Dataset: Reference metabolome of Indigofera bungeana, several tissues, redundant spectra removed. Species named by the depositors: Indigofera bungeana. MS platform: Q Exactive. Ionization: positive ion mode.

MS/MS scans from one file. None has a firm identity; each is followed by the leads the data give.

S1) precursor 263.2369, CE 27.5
55.055,192 <C4H7+> / 57.071,142 <C4H9+> / 67.055,906 <C5H7+> / 69.071,192 <C5H9+> / 71.086,84 <C5H11+> / 79.055,283 <C6H7+> / 81.071,999 <C6H9+> / 83.086,136 <C6H11+> / 91.055,200 <C7H7+> / 93.070,246 <C7H9+> / 95.086,923 <C7H11+> / 97.065,130 <C6H9O+> / 105.070,131 <C8H9+> / 107.086,150 <C8H11+> / 109.102,444 <C8H13+> / 119.086,140 <C9H11+> / 121.101,168 <C9H13+> / 123.117,165 <C9H15+> / 133.101,172 <C10H13+> / 135.117,96 <C10H15+> / 137.133,86 <C10H17+> / 147.117,85 <C11H15+> / 151.148,108 <C11H19+> / 161.133,104 <C12H17+> / 163.148,90 <C12H19+> / 245.227,250 <C18H29+ loss of H2O> / 247.116,90 / 263.237,687 <precursor>
Composition C18H31O+; not identified further. (p = 1.00)

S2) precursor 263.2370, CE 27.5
55.055,195 <C4H7+> / 57.071,165 <C4H9+> / 67.055,945 <C5H7+> / 69.071,221 <C5H9+> / 71.086,84 <C5H11+> / 79.055,278 <C6H7+> / 81.071,999 <C6H9+> / 83.086,131 <C6H11+> / 91.055,262 <C7H7+> / 93.070,281 <C7H9+> / 95.050,77 <C6H7O+> / 95.086,938 <C7H11+> / 97.065,165 <C6H9O+> / 105.070,170 <C8H9+> / 107.086,153 <C8H11+> / 109.102,410 <C8H13+> / 119.086,143 <C9H11+> / 121.101,167 <C9H13+> / 123.117,158 <C9H15+> / 133.101,184 <C10H13+> / 135.117,88 <C10H15+> / 137.096,80 <C9H13O+> / 137.132,77 <C10H17+> / 147.117,100 <C11H15+> / 149.132,77 <C11H17+> / 151.148,118 <C11H19+> / 245.227,220 <C18H29+ loss of H2O> / 263.237,777 <precursor>
Composition C18H31O+; not identified further. (p = 1.00)

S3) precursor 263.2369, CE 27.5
55.055,159 <C4H7+> / 57.071,116 <C4H9+> / 67.055,852 <C5H7+> / 69.071,133 <C5H9+> / 79.055,249 <C6H7+> / 81.071,999 <C6H9+> / 83.086,140 <C6H11+> / 91.055,174 <C7H7+> / 93.070,265 <C7H9+> / 95.086,847 <C7H11+> / 97.102,80 <C7H13+> / 99.081,66 <C6H11O+> / 105.070,135 <C8H9+> / 107.086,122 <C8H11+> / 109.102,445 <C8H13+> / 119.086,100 <C9H11+> / 121.101,183 <C9H13+> / 123.117,183 <C9H15+> / 133.101,153 <C10H13+> / 135.117,114 <C10H15+> / 137.133,82 <C10H17+> / 147.117,105 <C11H15+> / 149.132,65 <C11H17+> / 151.148,70 <C11H19+> / 161.133,86 <C12H17+> / 165.164,88 <C12H21+ loss of C6H10O> / 245.227,258 <C18H29+ loss of H2O> / 263.237,519 <precursor>
Composition C18H31O+; not identified further. (p = 1.00)

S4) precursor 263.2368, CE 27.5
55.055,167 <C4H7+> / 57.071,128 <C4H9+> / 67.055,858 <C5H7+> / 69.071,147 <C5H9+> / 79.055,239 <C6H7+> / 81.071,999 <C6H9+> / 83.086,117 <C6H11+> / 91.055,185 <C7H7+> / 93.070,208 <C7H9+> / 95.086,768 <C7H11+> / 97.065,95 <C6H9O+> / 105.070,131 <C8H9+> / 107.086,144 <C8H11+> / 109.102,403 <C8H13+> / 119.086,137 <C9H11+> / 121.102,136 <C9H13+> / 123.117,175 <C9H15+> / 133.101,131 <C10H13+> / 135.117,109 <C10H15+> / 137.132,80 <C10H17+> / 147.116,76 <C11H15+> / 149.132,71 <C11H17+> / 151.148,59 <C11H19+> / 161.133,82 <C12H17+> / 165.164,89 <C12H21+ loss of C6H10O> / 175.148,77 <C13H19+ loss of C5H12O> / 245.226,250 <C18H29+ loss of H2O> / 263.237,456 <precursor>
Composition C18H31O+; not identified further. (p = 1.00)

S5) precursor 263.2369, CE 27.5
55.055,164 <C4H7+> / 57.071,115 <C4H9+> / 67.055,836 <C5H7+> / 69.071,153 <C5H9+> / 71.086,69 <C5H11+> / 79.055,212 <C6H7+> / 81.071,999 <C6H9+> / 83.086,138 <C6H11+> / 91.055,169 <C7H7+> / 93.070,233 <C7H9+> / 95.086,777 <C7H11+> / 99.081,60 <C6H11O+> / 105.070,90 <C8H9+> / 107.086,107 <C8H11+> / 109.101,403 <C8H13+> / 119.086,128 <C9H11+> / 121.102,109 <C9H13+> / 123.117,158 <C9H15+> / 133.101,141 <C10H13+> / 135.117,67 <C10H15+> / 137.132,85 <C10H17+> / 147.117,82 <C11H15+> / 149.132,71 <C11H17+> / 161.133,71 <C12H17+> / 163.148,64 <C12H19+> / 165.164,65 <C12H21+ loss of C6H10O> / 245.227,267 <C18H29+ loss of H2O> / 263.237,498 <precursor>
Composition C18H31O+; not identified further. (p = 1.00)

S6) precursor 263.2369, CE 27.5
55.055,206 <C4H7+> / 57.071,119 <C4H9+> / 67.055,841 <C5H7+> / 69.071,211 <C5H9+> / 71.086,79 <C5H11+> / 79.055,272 <C6H7+> / 81.071,999 <C6H9+> / 83.086,152 <C6H11+> / 91.055,207 <C7H7+> / 93.070,258 <C7H9+> / 95.086,920 <C7H11+> / 97.065,114 <C6H9O+> / 105.070,137 <C8H9+> / 107.086,129 <C8H11+> / 109.102,382 <C8H13+> / 111.080,95 <C7H11O+> / 119.086,149 <C9H11+> / 121.101,125 <C9H13+> / 123.117,118 <C9H15+> / 133.101,142 <C10H13+> / 135.117,76 <C10H15+> / 137.133,74 <C10H17+> / 147.117,85 <C11H15+> / 149.133,78 <C11H17+> / 151.148,109 <C11H19+> / 161.132,76 <C12H17+> / 245.227,169 <C18H29+ loss of H2O> / 263.237,781 <precursor>
Composition C18H31O+; not identified further. (p = 1.00)

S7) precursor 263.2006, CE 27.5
53.039,60 <C4H5+> / 55.055,179 <C4H7+> / 67.055,268 <C5H7+> / 69.071,134 <C5H9+> / 79.055,714 <C6H7+> / 81.071,383 <C6H9+> / 83.086,103 <C6H11+> / 91.055,275 <C7H7+> / 93.070,999 <C7H9+> / 95.050,126 <C6H7O+> / 95.086,308 <C7H11+> / 97.101,46 <C7H13+> / 105.070,206 <C8H9+> / 107.086,615 <C8H11+> / 109.065,54 <C7H9O+> / 109.101,103 <C8H13+> / 119.086,146 <C9H11+> / 121.101,615 <C9H13+> / 131.086,48 <C10H11+> / 133.101,115 <C10H13+> / 135.117,416 <C10H15+> / 145.101,40 <C11H13+> / 147.117,86 <C11H15+> / 149.133,147 <C11H17+> / 161.132,44 <C12H17+> / 199.148,38 / 245.191,45 <C17H25O+ loss of H2O> / 263.201,502 <precursor>
A weak lead: FA 17:3;O, C17H28O3, [M+H-H2O]+. (p = 0.56)

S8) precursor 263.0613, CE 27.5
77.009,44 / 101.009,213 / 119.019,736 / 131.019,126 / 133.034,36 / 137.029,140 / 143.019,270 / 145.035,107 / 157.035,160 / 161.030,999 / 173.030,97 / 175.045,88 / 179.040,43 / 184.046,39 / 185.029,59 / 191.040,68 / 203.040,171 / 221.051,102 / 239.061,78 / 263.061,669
Mass differences fit C2H2O to 221.051, C2H4O2 to 203.040, C5H8O4 to 131.019, C6H10O5 to 101.009.

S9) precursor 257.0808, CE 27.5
81.034,84 <C5H5O+> / 91.055,85 <C7H7+> / 117.034,41 <C8H5O+> / 119.049,155 <C8H7O+> / 123.044,31 / 137.023,999 <C7H5O3+> / 147.044,340 <C9H7O2+> / 211.076,39 / 239.070,49 <C15H11O3+ loss of H2O> / 257.081,628 <precursor>
[M+H]+ of C15H12O4; probably isoliquiritigenin, O=C(C=Cc1ccc(O)cc1)c1ccc(O)cc1O or a near isomer. (p = 0.87).
Structure candidates for C15H12O4 [M+H]+, most likely first: isoliquiritigenin, O=C(C=Cc1ccc(O)cc1)c1ccc(O)cc1O (42%) | Liquiritigenin, O=C1CC(c2ccc(O)cc2)Oc2cc(O)ccc21 (12%) | other (46%)

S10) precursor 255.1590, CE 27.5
55.055,329 <C4H7+> / 57.034,570 <C3H5O+> / 67.055,999 <C5H7+> / 69.071,296 <C5H9+> / 71.050,95 <C4H7O+> / 79.055,872 <C6H7+> / 81.034,103 <C5H5O+> / 81.071,449 <C6H9+> / 83.050,273 <C5H7O+> / 83.086,93 <C6H11+> / 85.065,93 <C5H9O+> / 91.055,387 <C7H7+> / 93.070,967 <C7H9+> / 95.050,132 <C6H7O+> / 95.086,183 <C7H11+> / 97.065,236 <C6H9O+> / 97.102,198 <C7H13+> / 98.985,512 / 107.086,630 <C8H11+> / 109.102,108 <C8H13+> / 117.070,98 <C9H9+> / 119.086,152 <C9H11+> / 121.101,153 <C9H13+> / 135.117,946 <C10H15+> / 145.101,130 <C11H13+> / 163.112,113 <C11H15O+ loss of C3H8O3> / 181.123,117 <C11H17O2+ loss of C3H6O2> / 255.157,342 <precursor>
Likely formula C14H22O4 ([M+H]+, ion C14H23O4+). (p = 0.72)

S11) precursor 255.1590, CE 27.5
55.055,353 <C4H7+> / 57.034,547 <C3H5O+> / 57.071,95 <C4H9+> / 67.055,917 <C5H7+> / 69.071,330 <C5H9+> / 79.055,913 <C6H7+> / 81.034,122 <C5H5O+> / 81.070,397 <C6H9+> / 83.050,226 <C5H7O+> / 83.086,78 <C6H11+> / 85.065,76 <C5H9O+> / 91.055,297 <C7H7+> / 93.070,999 <C7H9+> / 95.050,123 <C6H7O+> / 95.086,134 <C7H11+> / 97.065,244 <C6H9O+> / 97.102,240 <C7H13+> / 98.985,838 / 105.070,123 <C8H9+> / 107.086,599 <C8H11+> / 109.102,150 <C8H13+> / 119.086,152 <C9H11+> / 121.101,136 <C9H13+> / 135.117,873 <C10H15+> / 145.101,187 <C11H13+> / 163.112,143 <C11H15O+ loss of C3H8O3> / 181.122,149 <C11H17O2+ loss of C3H6O2> / 255.156,394 <precursor>
Likely formula C14H22O4 ([M+H]+, ion C14H23O4+). (p = 0.72)

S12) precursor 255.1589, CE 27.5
55.055,328 <C4H7+> / 57.034,498 <C3H5O+> / 57.071,113 <C4H9+> / 67.055,898 <C5H7+> / 69.071,298 <C5H9+> / 71.050,95 <C4H7O+> / 79.055,928 <C6H7+> / 81.034,121 <C5H5O+> / 81.071,549 <C6H9+> / 83.050,259 <C5H7O+> / 91.055,385 <C7H7+> / 93.070,953 <C7H9+> / 95.050,111 <C6H7O+> / 95.086,214 <C7H11+> / 97.065,270 <C6H9O+> / 97.102,163 <C7H13+> / 98.985,545 / 105.070,113 <C8H9+> / 107.086,627 <C8H11+> / 109.101,128 <C8H13+> / 117.070,121 <C9H9+> / 119.086,149 <C9H11+> / 121.101,181 <C9H13+> / 135.117,999 <C10H15+> / 145.101,223 <C11H13+> / 163.112,109 <C11H15O+ loss of C3H8O3> / 181.122,124 <C11H17O2+ loss of C3H6O2> / 255.159,300 <precursor>
Likely formula C14H22O4 ([M+H]+, ion C14H23O4+). (p = 0.72)

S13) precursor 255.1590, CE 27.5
55.055,344 <C4H7+> / 57.034,589 <C3H5O+> / 57.071,96 <C4H9+> / 67.055,999 <C5H7+> / 69.071,375 <C5H9+> / 71.050,92 <C4H7O+> / 79.055,850 <C6H7+> / 81.034,129 <C5H5O+> / 81.071,519 <C6H9+> / 83.050,284 <C5H7O+> / 83.086,108 <C6H11+> / 91.055,349 <C7H7+> / 93.070,953 <C7H9+> / 95.050,119 <C6H7O+> / 95.086,238 <C7H11+> / 97.065,247 <C6H9O+> / 97.102,198 <C7H13+> / 98.985,306 / 105.070,96 <C8H9+> / 107.086,619 <C8H11+> / 109.101,138 <C8H13+> / 119.086,112 <C9H11+> / 121.101,184 <C9H13+> / 135.117,979 <C10H15+> / 145.101,195 <C11H13+> / 163.112,126 <C11H15O+ loss of C3H8O3> / 181.122,117 <C11H17O2+ loss of C3H6O2> / 255.158,345 <precursor>
Likely formula C14H22O4 ([M+H]+, ion C14H23O4+). (p = 0.72)

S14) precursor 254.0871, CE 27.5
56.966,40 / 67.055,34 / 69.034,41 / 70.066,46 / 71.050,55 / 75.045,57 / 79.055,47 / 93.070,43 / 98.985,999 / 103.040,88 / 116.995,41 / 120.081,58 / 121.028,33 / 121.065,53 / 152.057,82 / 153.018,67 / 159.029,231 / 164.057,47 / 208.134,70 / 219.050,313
Mass differences fit H2O + NH3 to 219.050.

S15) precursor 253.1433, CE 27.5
55.019,46 <C3H3O+> / 55.055,34 / 67.055,185 <C5H7+> / 69.071,50 <C5H9+> / 79.055,80 <C6H7+> / 81.071,198 <C6H9+> / 91.055,106 <C7H7+> / 93.070,48 <C7H9+> / 95.050,32 / 95.086,45 <C7H11+> / 98.985,999 / 105.070,110 <C8H9+> / 107.086,97 <C8H11+> / 109.102,207 <C8H13+> / 116.995,50 / 123.117,33 / 133.101,231 <C10H13+> / 151.112,116 <C10H15O+> / 253.143,334 <precursor>
Composition C14H21O4+; not identified further. (p = 0.99)

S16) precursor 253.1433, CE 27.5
55.019,82 <C3H3O+> / 55.055,48 <C4H7+> / 67.055,318 <C5H7+> / 69.071,103 <C5H9+> / 71.050,36 / 79.055,140 <C6H7+> / 81.034,46 <C5H5O+> / 81.071,263 <C6H9+> / 83.050,47 <C5H7O+> / 85.065,35 / 91.055,234 <C7H7+> / 93.071,88 <C7H9+> / 95.049,49 <C6H7O+> / 95.086,50 <C7H11+> / 98.985,999 / 105.070,181 <C8H9+> / 107.086,138 <C8H11+> / 109.102,327 <C8H13+> / 116.995,53 / 123.117,53 <C9H15+> / 133.101,357 <C10H13+> / 151.112,181 <C10H15O+> / 169.122,31 / 253.143,533 <precursor>
Composition C14H21O4+; not identified further. (p = 0.99)

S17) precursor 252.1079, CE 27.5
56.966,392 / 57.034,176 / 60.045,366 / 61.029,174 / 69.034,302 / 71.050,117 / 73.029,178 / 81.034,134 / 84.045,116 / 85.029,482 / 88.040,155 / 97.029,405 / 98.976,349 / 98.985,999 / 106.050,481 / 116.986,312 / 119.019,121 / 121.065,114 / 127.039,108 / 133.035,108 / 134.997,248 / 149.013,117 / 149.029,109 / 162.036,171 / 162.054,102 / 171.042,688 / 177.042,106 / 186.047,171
Mass differences fit C6H10O4 to 106.050. By mass alone: 106.050 C3H8NO3+.

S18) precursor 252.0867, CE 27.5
74.024,286 <C2H4NO2+> / 79.055,33 / 88.040,440 <C3H6NO2+> / 91.055,999 <C7H7+ benzyl/tropylium> / 98.985,643 / 107.050,58 <C7H7O+> / 116.035,165 <C4H6NO3+> / 117.070,54 <C9H9+> / 120.081,144 <C8H10N+> / 131.049,31 / 134.045,598 <C4H8NO4+ from *NC(CC(=O)O)C(=O)O> / 136.062,621 / 137.060,35 / 145.065,78 <C10H9O+> / 149.060,38 / 161.059,37 / 163.076,79 <C10H11O2+ loss of C2H3NO3> / 164.071,154 <C9H10NO2+ loss of C3H4O3> / 180.102,85 <C10H14NO2+ loss of C2O3> / 206.081,59 <C11H12NO3+ loss of CH2O2> / 217.123,37 / 234.132,90
[M+H]+ of C12H13NO5, probably Phenylacetylaspartic acid, O=C(O)CC(NC(=O)Cc1ccccc1)C(=O)O. Likely class: Carboxylic acids and derivatives. (p = 0.74).
Structure candidates for C12H13NO5 [M+H]+, most likely first: Phenylacetylaspartic acid, O=C(O)CC(NC(=O)Cc1ccccc1)C(=O)O (74%) | other (26%)

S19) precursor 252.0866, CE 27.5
98.985,280 / 103.055,86 <C8H7+> / 107.050,44 <C7H7O+> / 118.065,107 <C8H8N+> / 120.081,999 <C8H10N+ phenylalanine immonium> / 136.062,61 / 146.060,190 <C9H8NO+> / 188.071,172 <C11H10NO2+ loss of CH2O2 + H2O> / 206.081,506 <C11H12NO3+ loss of CH2O2>
[M+H]+ of C12H13NO5, probably n-carboxyacetyl-d-phenylalanine, O=C(O)CC(=O)NC(Cc1ccccc1)C(=O)O. (p = 0.73).
Structure candidates for C12H13NO5 [M+H]+, most likely first: n-carboxyacetyl-d-phenylalanine, O=C(O)CC(=O)NC(Cc1ccccc1)C(=O)O (73%) | other (27%)
